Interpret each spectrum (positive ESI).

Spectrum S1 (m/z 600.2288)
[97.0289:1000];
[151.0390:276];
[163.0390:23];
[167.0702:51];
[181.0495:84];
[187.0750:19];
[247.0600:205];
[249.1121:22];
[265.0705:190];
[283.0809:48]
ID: Tentatively COc1cc(C(=O)OCC2(O)COC(OC3C(OCCc4ccc(O)cc4)OC(CO)C(O)C3O)C2O)ccc1O or a related isomer (C27H34O14, [M+NH4]+). Likely class: Tannins. Energy setting: 27.5.
Candidates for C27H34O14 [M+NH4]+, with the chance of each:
COc1cc(C(=O)OCC2(O)COC(OC3C(OCCc4ccc(O)cc4)OC(CO)C(O)C3O)C2O)ccc1O: 34%
COc1cc(C(=O)OCC2(O)COC(OCC3OC(OCCc4ccc(O)cc4)C(O)C(O)C3O)C2O)ccc1O (in silico): 6%
none of these: 60%
Fragment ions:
m/z 97.0289 C5H5O2+
m/z 151.0390 C8H7O3+
m/z 167.0702 C9H11O3+
m/z 181.0495 C9H9O4+
m/z 247.0600 C13H11O5+
m/z 265.0705 C13H13O6+
m/z 283.0809 C13H15O7+

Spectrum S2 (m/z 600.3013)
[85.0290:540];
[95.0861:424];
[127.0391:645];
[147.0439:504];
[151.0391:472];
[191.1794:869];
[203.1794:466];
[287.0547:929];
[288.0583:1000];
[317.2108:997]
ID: Ion formula probably C29H46NO12+. Energy setting: 27.5.
Fragment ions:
m/z 85.0290 C4H5O2+
m/z 95.0861 C7H11+
m/z 127.0391 C6H7O3+
m/z 147.0439 C9H7O2+
m/z 151.0391 C8H7O3+
m/z 191.1794 C14H23+
m/z 203.1794 C15H23+
m/z 287.0547 C15H11O6+
m/z 317.2108 C20H29O3+

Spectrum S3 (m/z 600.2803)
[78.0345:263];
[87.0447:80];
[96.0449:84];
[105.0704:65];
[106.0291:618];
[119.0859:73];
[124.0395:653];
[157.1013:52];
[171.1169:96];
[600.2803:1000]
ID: C32H42NO10+; most likely C32H41NO10 as [M+H]+. No structure assigned. Energy setting: 27.5.
Fragment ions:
m/z 78.0345 C5H4N+
m/z 87.0447 C4H7O2+
m/z 96.0449 C5H6NO+
m/z 105.0704 C8H9+
m/z 106.0291 C6H4NO+
m/z 119.0859 C9H11+
m/z 124.0395 C6H6NO2+
m/z 157.1013 C12H13+
m/z 171.1169 C13H15+
m/z 600.2803 precursor

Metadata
Species named by the depositors: Scutellaria barbata
Mass spectrometer: Q Exactive
Project: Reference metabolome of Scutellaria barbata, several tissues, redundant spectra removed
